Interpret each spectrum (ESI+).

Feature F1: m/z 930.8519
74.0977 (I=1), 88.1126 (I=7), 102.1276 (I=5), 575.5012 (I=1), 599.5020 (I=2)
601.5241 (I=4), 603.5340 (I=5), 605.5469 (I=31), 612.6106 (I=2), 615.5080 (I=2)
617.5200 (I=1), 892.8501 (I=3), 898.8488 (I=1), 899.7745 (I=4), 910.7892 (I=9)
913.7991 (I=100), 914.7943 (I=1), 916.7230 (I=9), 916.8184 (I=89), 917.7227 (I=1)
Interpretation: Composition C59H112NO6+; not identified further. Some main peaks are unassigned, so the spectrum may be mixed. It comes off at 10.2 min.

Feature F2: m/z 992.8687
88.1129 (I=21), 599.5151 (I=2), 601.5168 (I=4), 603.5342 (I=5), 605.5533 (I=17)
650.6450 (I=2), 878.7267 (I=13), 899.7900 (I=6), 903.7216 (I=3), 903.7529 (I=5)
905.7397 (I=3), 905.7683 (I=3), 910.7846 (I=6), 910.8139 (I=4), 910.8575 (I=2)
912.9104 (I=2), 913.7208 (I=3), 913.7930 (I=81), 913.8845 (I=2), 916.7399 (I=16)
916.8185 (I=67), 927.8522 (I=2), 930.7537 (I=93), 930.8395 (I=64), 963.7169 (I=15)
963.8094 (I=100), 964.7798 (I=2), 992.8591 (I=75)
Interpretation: Best ion formula, uncertain: C64H114NO6+. Estimated probability 0.56. It comes off at 10.2 min.
Peaks:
601.5168 = C39H69O4+
603.5342 = C39H71O4+
878.7267 = C56H96NO6+
910.7846 = C58H104NO6+
913.7930 = C62H105O4+
916.8185 = C62H108O4+•
930.8395 = C63H110O4+•
992.8591 = C64H114NO6+ precursor

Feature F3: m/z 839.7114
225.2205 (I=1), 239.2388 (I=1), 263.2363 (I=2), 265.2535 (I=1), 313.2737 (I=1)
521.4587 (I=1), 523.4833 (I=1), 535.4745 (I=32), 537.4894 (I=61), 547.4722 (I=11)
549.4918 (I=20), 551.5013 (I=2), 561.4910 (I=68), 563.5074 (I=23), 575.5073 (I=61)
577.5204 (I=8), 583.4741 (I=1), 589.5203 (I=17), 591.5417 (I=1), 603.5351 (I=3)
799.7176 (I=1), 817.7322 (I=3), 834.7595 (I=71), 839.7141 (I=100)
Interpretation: Best ion formula, uncertain: C52H96NaO6+. It comes off at 10.2 min.

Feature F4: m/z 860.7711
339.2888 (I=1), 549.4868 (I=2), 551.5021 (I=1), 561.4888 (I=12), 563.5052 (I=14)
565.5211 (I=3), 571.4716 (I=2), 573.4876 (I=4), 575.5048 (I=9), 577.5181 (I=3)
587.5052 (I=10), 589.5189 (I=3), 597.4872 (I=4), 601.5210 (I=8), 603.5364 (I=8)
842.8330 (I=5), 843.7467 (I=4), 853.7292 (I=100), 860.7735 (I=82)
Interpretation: Composition C54H102NO6+; not identified further. It comes off at 10.3 min.

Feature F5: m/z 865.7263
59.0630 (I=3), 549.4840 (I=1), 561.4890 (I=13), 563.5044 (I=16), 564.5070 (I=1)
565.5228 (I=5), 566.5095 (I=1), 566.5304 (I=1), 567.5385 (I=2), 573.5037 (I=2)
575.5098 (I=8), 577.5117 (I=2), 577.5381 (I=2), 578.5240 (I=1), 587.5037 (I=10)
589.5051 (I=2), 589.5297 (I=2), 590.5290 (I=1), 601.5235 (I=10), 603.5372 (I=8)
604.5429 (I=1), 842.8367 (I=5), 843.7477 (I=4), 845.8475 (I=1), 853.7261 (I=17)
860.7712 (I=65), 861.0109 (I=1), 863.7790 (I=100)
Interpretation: Composition C54H98NaO6+; not identified further. Another ion of the same compound would help confirm this. Some main peaks are unassigned, so the spectrum may be mixed. It comes off at 10.3 min.

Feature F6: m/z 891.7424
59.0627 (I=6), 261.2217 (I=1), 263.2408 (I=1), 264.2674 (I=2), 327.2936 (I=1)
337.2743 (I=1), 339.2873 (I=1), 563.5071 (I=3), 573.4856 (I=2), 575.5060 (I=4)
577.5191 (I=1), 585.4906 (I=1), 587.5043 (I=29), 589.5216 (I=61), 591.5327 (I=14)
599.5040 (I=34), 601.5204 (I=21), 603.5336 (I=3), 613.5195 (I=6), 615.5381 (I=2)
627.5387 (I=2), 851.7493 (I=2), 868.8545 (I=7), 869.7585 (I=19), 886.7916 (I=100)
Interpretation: Composition C56H100NaO6+; not identified further. Likely class: Glycerolipids. Another ion of the same compound would help confirm this. Estimated probability 0.98. It comes off at 10.3 min.
Peaks:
575.5060 = C37H67O4+
589.5216 = C38H69O4+
601.5204 = C39H69O4+

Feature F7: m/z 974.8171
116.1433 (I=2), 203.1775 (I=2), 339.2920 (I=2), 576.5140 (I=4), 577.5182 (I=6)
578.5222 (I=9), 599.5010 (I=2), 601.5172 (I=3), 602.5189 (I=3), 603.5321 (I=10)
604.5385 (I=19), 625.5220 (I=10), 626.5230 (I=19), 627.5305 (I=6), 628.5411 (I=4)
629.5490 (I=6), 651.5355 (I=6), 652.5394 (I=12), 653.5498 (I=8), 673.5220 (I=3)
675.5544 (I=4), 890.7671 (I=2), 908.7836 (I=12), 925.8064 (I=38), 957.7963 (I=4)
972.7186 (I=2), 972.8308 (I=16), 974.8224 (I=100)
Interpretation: Best ion formula, uncertain: C63H108NO6+. Likely class: Glycerolipids. Estimated probability 0.83. It comes off at 10.3 min.
Peaks:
576.5140 = C40H66NO+
577.5182 = C37H69O4+
599.5010 = C39H67O4+
601.5172 = C39H69O4+
603.5321 = C39H71O4+
604.5385 = C39H72O4+•
626.5230 = C41H70O4+•
627.5305 = C41H71O4+
629.5490 = C41H73O4+
651.5355 = C43H71O4+
652.5394 = C43H72O4+•
653.5498 = C43H73O4+
673.5220 = C45H69O4+
675.5544 = C42H75O6+
890.7671 = C62H100NO2+
908.7836 = C62H102NO3+
974.8224 = C63H108NO6+ precursor

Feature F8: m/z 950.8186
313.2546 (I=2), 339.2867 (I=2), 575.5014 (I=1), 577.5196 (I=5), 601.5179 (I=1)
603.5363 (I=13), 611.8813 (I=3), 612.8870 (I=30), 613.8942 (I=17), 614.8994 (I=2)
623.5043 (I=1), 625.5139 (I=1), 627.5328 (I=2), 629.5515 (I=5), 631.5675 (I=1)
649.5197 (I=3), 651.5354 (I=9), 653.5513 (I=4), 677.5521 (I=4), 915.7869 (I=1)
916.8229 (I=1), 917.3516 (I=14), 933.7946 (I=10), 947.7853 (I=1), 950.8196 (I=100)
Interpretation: Composition C61H108NO6+; not identified further. It comes off at 10.4 min.

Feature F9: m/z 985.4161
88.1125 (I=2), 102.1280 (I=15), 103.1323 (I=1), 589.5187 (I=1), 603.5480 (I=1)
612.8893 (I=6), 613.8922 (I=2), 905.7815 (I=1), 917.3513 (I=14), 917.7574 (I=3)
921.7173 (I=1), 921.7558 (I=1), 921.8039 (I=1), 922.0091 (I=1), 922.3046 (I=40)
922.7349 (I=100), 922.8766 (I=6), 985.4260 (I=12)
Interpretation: Precursor loses C5H8 to 917.3513. Fragments with one fitting formula: 102.1280 C6H16N+. It comes off at 10.5 min.

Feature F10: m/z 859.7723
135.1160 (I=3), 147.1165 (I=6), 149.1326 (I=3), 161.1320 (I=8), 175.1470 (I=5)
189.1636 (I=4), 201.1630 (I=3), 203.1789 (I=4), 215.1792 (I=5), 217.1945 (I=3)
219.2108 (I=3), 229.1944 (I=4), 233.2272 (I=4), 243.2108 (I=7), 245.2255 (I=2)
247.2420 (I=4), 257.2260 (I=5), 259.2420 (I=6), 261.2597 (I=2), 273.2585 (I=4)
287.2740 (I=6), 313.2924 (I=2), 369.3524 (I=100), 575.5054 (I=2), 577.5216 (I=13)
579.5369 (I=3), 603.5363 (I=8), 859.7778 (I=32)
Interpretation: Fragments with one fitting formula: 161.1320 C12H17+, 147.1165 C11H15+. It comes off at 10.6 min.

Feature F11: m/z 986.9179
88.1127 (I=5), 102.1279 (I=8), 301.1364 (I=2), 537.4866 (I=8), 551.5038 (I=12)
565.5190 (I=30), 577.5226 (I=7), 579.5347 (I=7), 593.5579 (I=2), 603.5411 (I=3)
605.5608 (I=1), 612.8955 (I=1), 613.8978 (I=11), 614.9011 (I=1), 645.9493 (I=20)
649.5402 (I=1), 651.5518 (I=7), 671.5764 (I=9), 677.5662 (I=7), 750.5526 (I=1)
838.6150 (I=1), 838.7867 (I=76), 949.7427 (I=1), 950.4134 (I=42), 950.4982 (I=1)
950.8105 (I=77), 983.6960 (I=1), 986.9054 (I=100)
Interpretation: Fragments with one fitting formula: 102.1279 C6H16N+, 88.1127 C5H14N+. It comes off at 10.7 min.

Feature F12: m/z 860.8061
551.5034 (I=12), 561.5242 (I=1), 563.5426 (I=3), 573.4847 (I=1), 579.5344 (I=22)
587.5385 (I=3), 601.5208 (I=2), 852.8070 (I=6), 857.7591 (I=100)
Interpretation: Composition C55H106NO5+; not identified further. Some main peaks are unassigned, so the spectrum may be mixed. It comes off at 10.8 min.

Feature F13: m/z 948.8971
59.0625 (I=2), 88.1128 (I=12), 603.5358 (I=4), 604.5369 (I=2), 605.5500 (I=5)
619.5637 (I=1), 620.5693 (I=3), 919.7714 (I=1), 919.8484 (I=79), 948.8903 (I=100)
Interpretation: Best ion formula, uncertain: C60H118NO6+. Estimated probability 0.79. It comes off at 10.8 min.
Peaks:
605.5500 = C39H73O4+
948.8903 = C60H118NO6+ precursor

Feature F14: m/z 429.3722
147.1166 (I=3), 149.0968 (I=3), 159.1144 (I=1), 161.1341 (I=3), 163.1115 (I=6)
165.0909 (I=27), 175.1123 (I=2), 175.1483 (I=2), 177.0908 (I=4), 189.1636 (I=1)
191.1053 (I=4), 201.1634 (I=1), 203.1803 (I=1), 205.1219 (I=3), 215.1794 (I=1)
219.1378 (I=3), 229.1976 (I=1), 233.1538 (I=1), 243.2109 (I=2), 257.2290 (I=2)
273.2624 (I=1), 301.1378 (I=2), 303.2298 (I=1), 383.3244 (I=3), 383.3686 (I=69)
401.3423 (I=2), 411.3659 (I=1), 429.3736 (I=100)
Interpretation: Best ion formula, uncertain: C29H49O2+. This spectrum alone may not be enough to confirm it. Estimated probability 0.69. It comes off at 10.8 min.
Peaks:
163.1115 = C11H15O+
165.0909 = C10H13O2+
177.0908 = C11H13O2+
191.1053 = C12H15O2+
205.1219 = C13H17O2+
219.1378 = C14H19O2+
383.3686 = C28H47+
429.3736 = C29H49O2+ precursor
Candidates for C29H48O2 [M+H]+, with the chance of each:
CCC(CCC(C)C1CCC2C3C(=O)C=C4CC(O)CCC4(C)C3CCC12C)C(C)C 0.22
Stigmastane-3,6-dione, CCC(CCC(C)C1CCC2C3CC(=O)C4CC(=O)CCC4(C)C3CCC12C)C(C)C 0.03
CCC(CCC(C)C1CCC2C3C(C=O)=C4CC(O)CCC4(C)C3CCC12C)C(C)C 0.03
something else 0.72

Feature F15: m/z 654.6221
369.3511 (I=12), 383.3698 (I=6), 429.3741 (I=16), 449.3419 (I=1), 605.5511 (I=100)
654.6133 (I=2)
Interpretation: Best ion formula, uncertain: C44H80NO2+. It comes off at 10.8 min.

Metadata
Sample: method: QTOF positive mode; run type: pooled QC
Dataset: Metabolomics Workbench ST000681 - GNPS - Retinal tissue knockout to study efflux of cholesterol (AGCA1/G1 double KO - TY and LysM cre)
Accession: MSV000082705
